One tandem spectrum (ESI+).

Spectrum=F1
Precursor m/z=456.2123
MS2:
(120.0810 : 100)
(267.1491 : 28) C17H19N2O+
(162.0761 : 22) C6H12NO4+
(86.0970 : 18) C5H12N+
(102.0554 : 15) C4H8NO2+
(116.0709 : 5) C5H10NO2+
(295.1441 : 5) C18H19N2O2+
(243.1703 : 4) C12H23N2O3+
(244.1736 : 4)
(84.0450 : 4) C4H6NO+
$$$$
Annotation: Ion C24H30N3O6+, likely [M+H]+ of C24H29N3O6; structure open. Confidence 0.84. Retention 5.4 min.

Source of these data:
Study organism: Lingulodinium
Instrument: Q Exactive
Material: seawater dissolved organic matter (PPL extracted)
Method: positive mode
Setting: coastal pier, red tide bloom
Study: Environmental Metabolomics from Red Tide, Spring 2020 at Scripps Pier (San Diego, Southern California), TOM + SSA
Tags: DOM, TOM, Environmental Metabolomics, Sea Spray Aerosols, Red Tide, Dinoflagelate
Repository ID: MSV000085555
